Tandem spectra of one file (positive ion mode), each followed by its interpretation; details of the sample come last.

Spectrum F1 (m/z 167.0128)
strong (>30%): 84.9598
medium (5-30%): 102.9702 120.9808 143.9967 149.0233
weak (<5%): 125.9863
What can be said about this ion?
Likely calcium adduct ion: CaC5H7N2O2+. Observed at 851 s.

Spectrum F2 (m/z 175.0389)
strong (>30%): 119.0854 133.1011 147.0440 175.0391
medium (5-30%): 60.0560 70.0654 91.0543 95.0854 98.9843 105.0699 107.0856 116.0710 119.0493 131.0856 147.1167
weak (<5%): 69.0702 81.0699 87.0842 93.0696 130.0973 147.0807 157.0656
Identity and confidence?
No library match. Formula: undetermined. Losses from the precursor: CO to 147.0440. By mass alone: 70.0654 C4H8N+. Observed at 488 s.

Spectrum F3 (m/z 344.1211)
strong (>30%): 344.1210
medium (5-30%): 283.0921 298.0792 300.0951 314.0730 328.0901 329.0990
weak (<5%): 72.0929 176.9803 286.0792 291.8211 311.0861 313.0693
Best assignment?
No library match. Formula: undetermined. Losses from the precursor: C2H6O to 298.0792. Observed at 462 s.

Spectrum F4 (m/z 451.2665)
strong (>30%): 239.1256 [C11H20NaO4+] 451.2664 [precursor]
medium (5-30%): 74.0129 86.9604 235.1305 [C12H20NaO3+] 270.1309 334.3753 389.9454
Identity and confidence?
Ion formula probably C23H40NaO7+. Observed at 660 s.
Possible structures for C23H40O7 [M+Na]+ (probability): 11% CCOC(=O)C(C)C1CCC(CC(C)OC(=O)C(C)C2CCC(CC(O)CC)O2)O1 (in silico) | 89% other

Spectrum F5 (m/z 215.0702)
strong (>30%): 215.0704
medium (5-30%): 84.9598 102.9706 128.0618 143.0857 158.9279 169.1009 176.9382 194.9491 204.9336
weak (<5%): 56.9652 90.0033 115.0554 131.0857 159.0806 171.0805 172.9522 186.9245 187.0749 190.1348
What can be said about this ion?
Ion formula probably C13H11O3+. Observed at 456 s.

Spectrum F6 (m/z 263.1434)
strong (>30%): 64.9779 91.0543 [C7H7+]
medium (5-30%): 105.0698 [C8H9+] 117.0699 [C9H9+] 129.0699 [C10H9+] 133.0647 [C9H9O+] 141.0697 [C11H9+] 143.0856 [C11H11+] 167.0856 [C13H11+ loss of C6H8O] 194.9353 245.1333 [C19H17+ loss of H2O] 263.1430 [precursor]
weak (<5%): 131.0855 192.1406 217.1008 [C17H13+ loss of C2H6O] 219.1166
Which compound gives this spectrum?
Ion C19H19O+, likely [M+H]+ of C19H18O; structure open. Observed at 551 s.
Possible structures for C19H18O [M+H]+ (probability): 15% O=C(C=CCCc1ccccc1)C=Cc1ccccc1 (in silico) | 85% other

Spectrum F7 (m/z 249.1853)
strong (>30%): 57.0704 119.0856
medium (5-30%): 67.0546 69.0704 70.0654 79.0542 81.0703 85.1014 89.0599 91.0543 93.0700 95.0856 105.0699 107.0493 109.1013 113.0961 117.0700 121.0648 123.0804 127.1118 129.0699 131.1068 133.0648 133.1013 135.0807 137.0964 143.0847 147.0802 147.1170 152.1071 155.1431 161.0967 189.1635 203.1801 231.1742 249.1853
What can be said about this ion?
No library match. Formula: undetermined. Losses from the precursor: H2O to 231.1742, CH2O2 to 203.1801, C2H4O2 to 189.1635. By mass alone: 155.1431 C10H19O+, 147.1170 C11H15+, 137.0964 C9H13O+, 135.0807 C9H11O+, 133.1013 C10H13+, 131.1068 C7H15O2+, 127.1118 C8H15O+, 123.0804 C8H11O+, 121.0648 C8H9O+, 119.0856 C9H11+, 117.0700 C9H9+, 113.0961 C7H13O+, 109.1013 C8H13+, 107.0493 C7H7O+, 105.0699 C8H9+, 95.0856 C7H11+, 93.0700 C7H9+, 91.0543 C7H7+, 89.0599 C4H9O2+, 85.1014 C6H13+, 81.0703 C6H9+, 79.0542 C6H7+, 70.0654 C4H8N+, 69.0704 C5H9+, 67.0546 C5H7+, 57.0704 C4H9+. Observed at 453 s.

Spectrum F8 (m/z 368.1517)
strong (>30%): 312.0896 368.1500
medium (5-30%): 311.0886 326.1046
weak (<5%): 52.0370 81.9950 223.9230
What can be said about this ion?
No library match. Ranked ion formulas (unconfirmed): C18H26NO5S+, score 0.10. Losses from the precursor: C3H6 to 326.1046, C4H8 to 312.0896. Observed at 697 s.

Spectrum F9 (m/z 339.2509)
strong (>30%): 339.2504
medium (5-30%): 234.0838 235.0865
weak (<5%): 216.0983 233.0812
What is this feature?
Ion formula probably C18H36NaO4+. Observed at 625 s.

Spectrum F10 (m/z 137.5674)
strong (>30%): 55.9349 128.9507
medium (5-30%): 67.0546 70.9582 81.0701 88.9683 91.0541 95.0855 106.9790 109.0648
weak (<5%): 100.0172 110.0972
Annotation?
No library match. Formula: undetermined. Observed at 631 s.

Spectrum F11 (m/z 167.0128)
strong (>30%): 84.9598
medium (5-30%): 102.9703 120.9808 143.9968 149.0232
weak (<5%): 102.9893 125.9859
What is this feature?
Likely inorganic or metal-containing ion. Observed at 706 s.

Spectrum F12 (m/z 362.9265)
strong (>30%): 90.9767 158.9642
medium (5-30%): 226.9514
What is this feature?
Likely salt cluster ion: C5H5O10Na6+. Observed at 1018 s.

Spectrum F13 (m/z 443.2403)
strong (>30%): 383.2217 [C24H31O4+ loss of H5NaO2] 443.2399 [precursor]
medium (5-30%): 52.4137 115.7317 187.3424 323.2000 [C22H27O2+]
Best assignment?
The ion is C24H36NaO6+. Observed at 605 s.

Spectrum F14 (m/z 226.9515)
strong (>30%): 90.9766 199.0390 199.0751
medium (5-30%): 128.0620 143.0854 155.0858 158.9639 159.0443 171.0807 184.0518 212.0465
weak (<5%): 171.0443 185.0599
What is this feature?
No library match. Formula: undetermined. Observed at 607 s.

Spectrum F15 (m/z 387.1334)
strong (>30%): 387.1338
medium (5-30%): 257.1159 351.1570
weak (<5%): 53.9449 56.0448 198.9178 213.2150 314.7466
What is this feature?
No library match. Formula: undetermined. Losses from the precursor: HCl to 351.1570. Observed at 696 s.

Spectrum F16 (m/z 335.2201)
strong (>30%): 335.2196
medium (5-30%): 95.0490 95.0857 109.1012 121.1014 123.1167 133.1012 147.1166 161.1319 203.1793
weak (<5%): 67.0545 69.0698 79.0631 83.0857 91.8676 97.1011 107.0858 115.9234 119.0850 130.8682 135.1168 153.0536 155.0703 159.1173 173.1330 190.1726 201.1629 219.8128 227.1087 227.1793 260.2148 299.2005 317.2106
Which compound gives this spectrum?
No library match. Formula: undetermined. Losses from the precursor: H2O to 317.2106. By mass alone: 155.0703 C8H11O3+, 147.1166 C11H15+, 135.1168 C10H15+, 133.1012 C10H13+, 123.1167 C9H15+, 121.1014 C9H13+, 119.0850 C9H11+, 109.1012 C8H13+, 107.0858 C8H11+, 97.1011 C7H13+, 95.0857 C7H11+, 95.0490 C6H7O+, 83.0857 C6H11+, 69.0698 C5H9+, 67.0545 C5H7+. Observed at 508 s.

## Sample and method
MS platform: Q Exactive
Method: ddMS2 collision energy 10 eV with in-source fragmentation
Material: NIH natural products library pooled plates 8, 10, 18, 20, 28
Run type: standard
Dataset: IIN - Benchmarking dataset - NIH Natural Products - Dilutions and in-source fragmentation experiments
